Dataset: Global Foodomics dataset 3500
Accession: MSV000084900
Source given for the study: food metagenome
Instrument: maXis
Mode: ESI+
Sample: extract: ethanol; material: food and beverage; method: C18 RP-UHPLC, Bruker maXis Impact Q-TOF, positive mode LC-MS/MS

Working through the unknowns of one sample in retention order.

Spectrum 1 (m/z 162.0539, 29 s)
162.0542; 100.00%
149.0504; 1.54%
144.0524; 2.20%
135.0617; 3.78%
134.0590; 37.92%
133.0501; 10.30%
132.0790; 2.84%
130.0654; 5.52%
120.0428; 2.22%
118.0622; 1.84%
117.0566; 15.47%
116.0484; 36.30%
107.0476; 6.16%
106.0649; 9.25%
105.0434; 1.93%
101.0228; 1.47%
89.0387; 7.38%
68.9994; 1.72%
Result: Neutral losses: CO to 134.0590, CH2O2 to 116.0484. Low-mass fragments fit 130.0654 C9H8N+, 106.0649 C7H8N+, 89.0387 C7H5+.

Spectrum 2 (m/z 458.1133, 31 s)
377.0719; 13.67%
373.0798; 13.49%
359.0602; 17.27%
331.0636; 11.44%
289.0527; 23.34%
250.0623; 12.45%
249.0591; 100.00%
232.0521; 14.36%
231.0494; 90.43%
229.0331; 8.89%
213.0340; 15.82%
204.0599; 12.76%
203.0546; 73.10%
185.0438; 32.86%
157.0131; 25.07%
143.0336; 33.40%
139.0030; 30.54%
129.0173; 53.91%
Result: Low-mass fragments fit 157.0131 C6H5O5+, 143.0336 C6H7O4+.

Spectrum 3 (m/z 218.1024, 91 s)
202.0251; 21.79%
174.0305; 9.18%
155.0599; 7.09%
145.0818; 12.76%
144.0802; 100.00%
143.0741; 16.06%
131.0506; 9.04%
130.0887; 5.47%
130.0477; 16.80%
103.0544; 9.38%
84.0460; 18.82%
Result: No confident match or formula.

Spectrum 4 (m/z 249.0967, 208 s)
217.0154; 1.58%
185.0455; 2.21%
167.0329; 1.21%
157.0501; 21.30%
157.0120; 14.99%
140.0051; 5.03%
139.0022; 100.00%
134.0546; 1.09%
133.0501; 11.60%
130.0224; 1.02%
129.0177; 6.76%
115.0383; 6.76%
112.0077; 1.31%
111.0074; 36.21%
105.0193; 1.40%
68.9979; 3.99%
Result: C10H17O7+; most likely C10H16O7 as [M+H]+. No structure assigned. Much of the strong signal is not assigned to this ion.

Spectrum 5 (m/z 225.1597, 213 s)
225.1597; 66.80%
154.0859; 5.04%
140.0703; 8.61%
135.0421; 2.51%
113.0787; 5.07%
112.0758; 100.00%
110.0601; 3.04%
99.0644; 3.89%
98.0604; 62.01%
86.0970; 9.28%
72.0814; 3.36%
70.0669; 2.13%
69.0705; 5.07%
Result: Tentatively 1-piperidin-1-yl-3-pyrrolidin-1-ylpropane-1,3-dione, O=C(CC(=O)N1CCCC1)N1CCCCC1 (C12H20N2O2, [M+H]+). (p = 0.61).
Peaks: 69.0705 C5H9+ loss of C7H12N2O2 | 86.0970 C5H12N+ loss of C7H9NO2 | 98.0604 C5H8NO+ loss of C7H13NO | 112.0758 C6H10NO+ loss of C6H11NO | 140.0703 C7H10NO2+ loss of C5H11N | 154.0859 C8H12NO2+ loss of C4H9N | 225.1597 C12H21N2O2+ (precursor)
Chance of each structure for C12H20N2O2 [M+H]+: 1-piperidin-1-yl-3-pyrrolidin-1-ylpropane-1,3-dione, O=C(CC(=O)N1CCCC1)N1CCCCC1 (0.61) | something else (0.39)

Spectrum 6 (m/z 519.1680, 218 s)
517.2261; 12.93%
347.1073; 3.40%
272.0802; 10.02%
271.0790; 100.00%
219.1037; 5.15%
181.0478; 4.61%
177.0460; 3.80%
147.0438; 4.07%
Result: Best ion formula, uncertain: C20H32NaO14+. (p = 0.74).
Peaks: 147.0438 C9H7O2+ | 181.0478 C7H10NaO4+ | 271.0790 C10H16NaO7+

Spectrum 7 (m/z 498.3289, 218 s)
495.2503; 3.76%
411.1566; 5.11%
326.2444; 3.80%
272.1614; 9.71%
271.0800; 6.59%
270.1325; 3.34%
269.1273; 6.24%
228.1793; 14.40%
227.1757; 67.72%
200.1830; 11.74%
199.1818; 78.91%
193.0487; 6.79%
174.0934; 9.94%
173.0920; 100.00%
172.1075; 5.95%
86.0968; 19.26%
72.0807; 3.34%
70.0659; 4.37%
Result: Low-mass fragments fit 173.0920 C7H13N2O3+, 172.1075 C7H14N3O2+, 86.0968 C5H12N+.

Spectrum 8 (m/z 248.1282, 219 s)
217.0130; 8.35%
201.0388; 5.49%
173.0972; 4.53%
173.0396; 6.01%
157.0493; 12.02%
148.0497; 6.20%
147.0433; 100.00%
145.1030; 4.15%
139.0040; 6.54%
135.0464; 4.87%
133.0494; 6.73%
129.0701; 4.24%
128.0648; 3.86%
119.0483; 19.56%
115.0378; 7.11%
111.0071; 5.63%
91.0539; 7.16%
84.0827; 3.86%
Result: Best ion formula, uncertain: C14H18NO3+. Another ion of the same compound would help confirm this. (p = 0.60).
Peaks: 91.0539 C7H7+ loss of C7H11NO3 | 111.0071 C5H3O3+ loss of C9H15N | 119.0483 C8H7O+ loss of C6H11NO2 | 129.0701 C10H9+ loss of C4H9NO3 | 147.0433 C9H7O2+ loss of C5H11NO

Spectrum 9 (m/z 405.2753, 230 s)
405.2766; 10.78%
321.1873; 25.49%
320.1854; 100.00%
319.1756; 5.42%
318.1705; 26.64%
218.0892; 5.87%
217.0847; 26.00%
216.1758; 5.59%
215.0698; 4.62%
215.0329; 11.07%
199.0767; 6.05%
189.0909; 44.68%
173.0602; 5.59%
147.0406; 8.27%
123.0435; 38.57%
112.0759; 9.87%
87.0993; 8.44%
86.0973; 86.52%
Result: Low-mass fragments fit 123.0435 C7H7O2+, 112.0759 C6H10NO+.

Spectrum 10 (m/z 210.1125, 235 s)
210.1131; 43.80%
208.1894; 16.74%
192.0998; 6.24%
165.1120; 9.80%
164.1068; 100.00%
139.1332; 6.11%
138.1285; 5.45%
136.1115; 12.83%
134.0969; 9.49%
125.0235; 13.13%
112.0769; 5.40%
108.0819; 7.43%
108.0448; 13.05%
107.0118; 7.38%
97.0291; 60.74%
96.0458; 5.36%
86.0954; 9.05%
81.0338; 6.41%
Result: Best ion formula, uncertain: C11H16NO3+. Another ion of the same compound would help confirm this. (p = 0.82).
Peaks: 81.0338 C5H5O+ loss of C6H11NO2 | 97.0291 C5H5O2+ loss of C6H11NO | 125.0235 C6H5O3+ loss of C5H11N | 164.1068 C10H14NO+ loss of CH2O2 | 210.1131 C11H16NO3+ (precursor)

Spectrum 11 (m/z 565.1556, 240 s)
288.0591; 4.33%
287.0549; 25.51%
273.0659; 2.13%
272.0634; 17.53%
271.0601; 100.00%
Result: [M]+ of C26H29O14; a weak lead is Pelargonidin 3-lathyroside, OCC1OC(Oc2cc3c(O)cc(O)cc3[o+]c2-c2ccc(O)cc2)C(OC2OCC(O)C(O)C2O)C(O)C1O or something close to it. Likely class: Flavonoids. (p = 0.52).
Peaks: 271.0601 C15H11O5+ | 287.0549 C15H11O6+
Chance of each structure: Pelargonidin 3-lathyroside, OCC1OC(Oc2cc3c(O)cc(O)cc3[o+]c2-c2ccc(O)cc2)C(OC2OCC(O)C(O)C2O)C(O)C1O as [M]+ (0.52) | Apiin, O=c1cc(-c2ccc(O)cc2)oc2cc(OC3OC(CO)C(O)C(O)C3OC3OCC(O)(CO)C3O)cc(O)c12 as [M+H]+ (0.19) | OCC1OC(OC2C(CO)OC(Oc3cc4c(O)cc(O)cc4[o+]c3-c3ccc(O)cc3)C(O)C2O)C(O)C1O as [M]+ (0.04) | something else (0.25)

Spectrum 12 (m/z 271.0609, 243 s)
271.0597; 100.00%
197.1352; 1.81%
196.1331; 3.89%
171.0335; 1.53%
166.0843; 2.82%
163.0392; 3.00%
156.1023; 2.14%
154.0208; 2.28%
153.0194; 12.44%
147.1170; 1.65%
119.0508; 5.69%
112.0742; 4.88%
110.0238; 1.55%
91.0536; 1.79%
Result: Best ion formula, uncertain: C15H11O5+.

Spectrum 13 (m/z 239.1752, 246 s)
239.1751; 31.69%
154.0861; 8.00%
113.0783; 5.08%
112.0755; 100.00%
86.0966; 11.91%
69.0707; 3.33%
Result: Tentatively 1,3-di(piperidin-1-yl)propane-1,3-dione, O=C(CC(=O)N1CCCCC1)N1CCCCC1 (C13H22N2O2, [M+H]+). (p = 0.51).
Peaks: 86.0966 C5H12N+ loss of C8H11NO2 | 112.0755 C6H10NO+ loss of C7H13NO | 154.0861 C8H12NO2+ loss of C5H11N | 239.1751 C13H23N2O2+ (precursor)
Chance of each structure for C13H22N2O2 [M+H]+: 1,3-di(piperidin-1-yl)propane-1,3-dione, O=C(CC(=O)N1CCCCC1)N1CCCCC1 (0.51) | something else (0.49)

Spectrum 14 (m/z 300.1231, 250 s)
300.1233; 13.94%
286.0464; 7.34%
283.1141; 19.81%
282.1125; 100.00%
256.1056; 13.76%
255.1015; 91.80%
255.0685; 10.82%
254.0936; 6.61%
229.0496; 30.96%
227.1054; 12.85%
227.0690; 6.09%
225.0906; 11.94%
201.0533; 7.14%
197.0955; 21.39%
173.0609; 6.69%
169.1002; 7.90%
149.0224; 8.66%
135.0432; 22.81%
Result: C17H18NO4+; most likely C17H17NO4 as [M+H]+. No structure assigned. (p = 0.89).
Peaks: 149.0224 C8H5O3+ loss of C9H13NO | 169.1002 C13H13+ loss of C4H5NO4 | 197.0955 C14H13O+ loss of C3H5NO3 | 225.0906 C15H13O2+ loss of C2H5NO2 | 227.0690 C14H11O3+ loss of C3H7NO | 229.0496 C13H9O4+ loss of C4H9N | 255.1015 C16H15O3+ loss of CH3NO | 282.1125 C17H16NO3+ loss of H2O | 300.1233 C17H18NO4+ (precursor)

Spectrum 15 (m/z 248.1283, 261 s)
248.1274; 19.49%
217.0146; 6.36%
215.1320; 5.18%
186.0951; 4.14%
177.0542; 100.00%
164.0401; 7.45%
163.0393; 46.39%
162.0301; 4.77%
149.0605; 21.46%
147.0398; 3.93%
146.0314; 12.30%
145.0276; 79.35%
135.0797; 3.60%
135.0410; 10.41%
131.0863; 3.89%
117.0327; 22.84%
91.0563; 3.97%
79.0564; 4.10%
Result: Best ion formula, uncertain: C14H18NO3+. Another ion of the same compound would help confirm this. (p = 0.71).
Peaks: 117.0327 C8H5O+ loss of C6H13NO2 | 145.0276 C9H5O2+ loss of C5H13NO | 163.0393 C9H7O3+ loss of C5H11N | 177.0542 C10H9O3+ loss of C4H9N | 248.1274 C14H18NO3+ (precursor)

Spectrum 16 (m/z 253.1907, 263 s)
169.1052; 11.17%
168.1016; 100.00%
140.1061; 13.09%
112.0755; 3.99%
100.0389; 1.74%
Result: Best ion formula, uncertain: C14H25N2O2+. (p = 0.77).
Peaks: 140.1061 C8H14NO+ loss of C6H11NO | 168.1016 C9H14NO2+ loss of C5H11N

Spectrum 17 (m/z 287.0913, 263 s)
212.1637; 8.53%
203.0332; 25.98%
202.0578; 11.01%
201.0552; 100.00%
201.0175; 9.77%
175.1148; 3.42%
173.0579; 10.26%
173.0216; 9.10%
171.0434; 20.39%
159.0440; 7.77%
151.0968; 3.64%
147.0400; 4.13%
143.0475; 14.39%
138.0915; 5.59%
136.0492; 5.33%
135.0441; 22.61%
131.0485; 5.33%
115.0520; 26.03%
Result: Best ion formula, uncertain: C16H15O5+. (p = 0.68).
Peaks: 131.0485 C9H7O+ loss of C7H8O4 | 159.0440 C10H7O2+ loss of C6H8O3 | 171.0434 C11H7O2+ loss of C5H8O3 | 201.0552 C12H9O3+ loss of C4H6O2 | 203.0332 C11H7O4+ loss of C5H8O
Chance of each structure for C16H14O5 [M+H]+: Heraclenin, CC1(C)OC1COc1c2occc2cc2ccc(=O)oc12 (0.07) | HY-N3480, C=C(C)C(O)COc1c2occc2cc2ccc(=O)oc12 (0.06) | 9-methoxy-4-(prop-2-enoxymethyl)furo[3,2-g]chromen-7-one, C=CCOCc1c2ccoc2c(OC)c2oc(=O)ccc12 (0.04) | something else (0.83)

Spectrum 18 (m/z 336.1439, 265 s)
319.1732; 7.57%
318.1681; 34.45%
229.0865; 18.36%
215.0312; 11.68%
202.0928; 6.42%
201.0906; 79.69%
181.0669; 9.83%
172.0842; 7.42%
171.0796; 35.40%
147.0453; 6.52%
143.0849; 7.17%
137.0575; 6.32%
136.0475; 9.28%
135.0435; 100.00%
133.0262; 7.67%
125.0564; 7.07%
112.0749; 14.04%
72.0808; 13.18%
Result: Low-mass fragments fit 143.0849 C11H11+, 72.0808 C4H10N+.

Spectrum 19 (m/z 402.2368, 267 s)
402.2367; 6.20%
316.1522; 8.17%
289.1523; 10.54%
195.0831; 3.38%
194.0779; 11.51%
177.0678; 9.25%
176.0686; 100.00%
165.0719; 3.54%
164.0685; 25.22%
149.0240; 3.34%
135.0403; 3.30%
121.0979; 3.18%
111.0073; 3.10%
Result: Best ion formula, uncertain: C20H33N3NaO4+. (p = 0.56).
Peaks: 164.0685 C7H11NNaO2+ | 176.0686 C8H11NNaO2+ | 194.0779 C8H13NNaO3+ | 289.1523 C14H22N2NaO3+ loss of C6H11NO | 316.1522 C16H23NNaO4+ loss of C4H10N2 | 402.2367 C20H33N3NaO4+ (precursor)

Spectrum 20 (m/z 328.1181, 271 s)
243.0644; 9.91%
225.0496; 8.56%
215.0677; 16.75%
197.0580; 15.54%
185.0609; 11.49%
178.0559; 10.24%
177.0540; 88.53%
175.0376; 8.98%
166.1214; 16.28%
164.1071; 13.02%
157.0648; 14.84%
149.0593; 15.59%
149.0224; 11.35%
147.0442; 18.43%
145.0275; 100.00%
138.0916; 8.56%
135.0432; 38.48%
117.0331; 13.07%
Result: C18H18NO5+; most likely C18H17NO5 as [M+H]+. No structure assigned. (p = 0.77).
Peaks: 117.0331 C8H5O+ | 138.0916 C8H12NO+ loss of C10H6O4 | 145.0275 C9H5O2+ loss of C9H13NO3 | 147.0442 C9H7O2+ loss of C9H11NO3 | 149.0224 C8H5O3+ loss of C10H13NO2 | 149.0593 C9H9O2+ loss of C9H9NO3 | 157.0648 C11H9O+ loss of C7H9NO4 | 164.1071 C10H14NO+ loss of C8H4O4 | 177.0540 C10H9O3+ loss of C8H9NO2 | 243.0644 C14H11O4+ loss of C4H7NO

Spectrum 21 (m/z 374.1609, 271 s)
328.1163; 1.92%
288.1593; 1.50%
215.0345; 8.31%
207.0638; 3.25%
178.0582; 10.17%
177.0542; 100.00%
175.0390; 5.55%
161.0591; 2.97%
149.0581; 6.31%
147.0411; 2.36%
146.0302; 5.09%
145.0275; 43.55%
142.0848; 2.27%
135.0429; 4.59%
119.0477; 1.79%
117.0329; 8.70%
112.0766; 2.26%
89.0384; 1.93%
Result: The ion is C20H24NO6+. Likely class: Cinnamic acids and derivatives. A better scan would help confirm this. (p = 0.93).
Peaks: 117.0329 C8H5O+ | 145.0275 C9H5O2+ | 175.0390 C10H7O3+ loss of C10H17NO3 | 177.0542 C10H9O3+ loss of C10H15NO3 | 215.0345 C12H7O4+ loss of C8H17NO2

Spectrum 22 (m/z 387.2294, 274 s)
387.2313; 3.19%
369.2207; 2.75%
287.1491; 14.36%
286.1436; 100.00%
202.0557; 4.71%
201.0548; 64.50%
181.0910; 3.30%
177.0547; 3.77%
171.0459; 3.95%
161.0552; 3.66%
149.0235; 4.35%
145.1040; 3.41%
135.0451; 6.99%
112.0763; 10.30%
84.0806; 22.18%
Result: Ranked ion formulas (unconfirmed): C22H31N2O4+ (score 0.18, explains 60%). Low-mass fragments fit 84.0806 C5H10N+.

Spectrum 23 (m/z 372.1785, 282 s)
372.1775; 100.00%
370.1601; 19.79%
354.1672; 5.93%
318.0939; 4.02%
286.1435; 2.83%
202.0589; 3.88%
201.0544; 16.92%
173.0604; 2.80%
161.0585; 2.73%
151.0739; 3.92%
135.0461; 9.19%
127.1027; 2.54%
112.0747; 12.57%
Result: Best ion formula, uncertain: C19H27NNaO5+. Another ion of the same compound would help confirm this.

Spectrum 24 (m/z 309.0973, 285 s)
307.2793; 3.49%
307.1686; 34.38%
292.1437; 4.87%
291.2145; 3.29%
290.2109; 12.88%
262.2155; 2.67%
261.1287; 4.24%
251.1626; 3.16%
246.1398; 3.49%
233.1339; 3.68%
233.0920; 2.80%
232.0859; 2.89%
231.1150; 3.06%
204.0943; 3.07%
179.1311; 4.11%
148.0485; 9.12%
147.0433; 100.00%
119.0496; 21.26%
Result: Best ion formula, uncertain: C15H17O7+. Possibly formed in the source. (p = 0.81).
Peaks: 119.0496 C8H7O+ loss of C7H10O6 | 147.0433 C9H7O2+ loss of C6H10O5

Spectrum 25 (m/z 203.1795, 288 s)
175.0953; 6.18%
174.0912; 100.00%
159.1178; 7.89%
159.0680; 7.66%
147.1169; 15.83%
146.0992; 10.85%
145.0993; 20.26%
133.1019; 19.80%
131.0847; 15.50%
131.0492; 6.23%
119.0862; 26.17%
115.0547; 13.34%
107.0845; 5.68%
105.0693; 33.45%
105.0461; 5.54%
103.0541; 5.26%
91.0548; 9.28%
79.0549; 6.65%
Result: The ion is C15H23+. Much of the strong signal is not assigned to this ion.
